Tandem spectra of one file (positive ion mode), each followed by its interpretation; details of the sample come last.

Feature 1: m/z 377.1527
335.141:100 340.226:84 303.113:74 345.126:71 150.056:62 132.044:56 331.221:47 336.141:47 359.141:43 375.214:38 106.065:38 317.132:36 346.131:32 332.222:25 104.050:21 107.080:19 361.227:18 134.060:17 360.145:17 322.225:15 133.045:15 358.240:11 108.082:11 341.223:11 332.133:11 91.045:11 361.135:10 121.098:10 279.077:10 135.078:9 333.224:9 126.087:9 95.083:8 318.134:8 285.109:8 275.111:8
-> Precursor loses H2O to 359.141, CH4O to 345.126, C2H2O to 335.141, C2H4O2 to 317.132. Small ions: 108.082 C7H10N+, 107.080 C3H11N2O2+. RT 1120 s.

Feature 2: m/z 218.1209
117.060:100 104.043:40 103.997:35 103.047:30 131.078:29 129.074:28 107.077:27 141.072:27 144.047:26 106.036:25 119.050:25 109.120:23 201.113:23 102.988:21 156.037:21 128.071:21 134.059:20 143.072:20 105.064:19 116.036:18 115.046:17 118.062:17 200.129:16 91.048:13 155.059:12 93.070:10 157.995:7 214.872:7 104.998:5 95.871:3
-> Small ions: 105.064 C3H9N2O2+. RT 1121 s.

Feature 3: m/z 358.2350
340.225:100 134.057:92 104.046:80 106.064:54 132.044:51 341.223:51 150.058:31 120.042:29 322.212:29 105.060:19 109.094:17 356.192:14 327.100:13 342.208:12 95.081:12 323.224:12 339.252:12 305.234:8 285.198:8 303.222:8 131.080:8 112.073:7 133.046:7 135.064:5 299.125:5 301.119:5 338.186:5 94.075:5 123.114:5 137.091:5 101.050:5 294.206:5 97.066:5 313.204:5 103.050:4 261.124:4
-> Precursor loses H2O to 340.225, 2 H2O to 322.212. Small ions: 131.080 C5H11N2O2+. RT 1121 s.

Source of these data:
Sample origin: Streptomyces
MS platform: micrOTOF-Q II
Material: bacterial culture extract
Extract: ethyl acetate
Medium: A1 liquid medium
Insecticidal activity class: C
Method: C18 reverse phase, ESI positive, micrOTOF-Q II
Setting: deep sea
Project: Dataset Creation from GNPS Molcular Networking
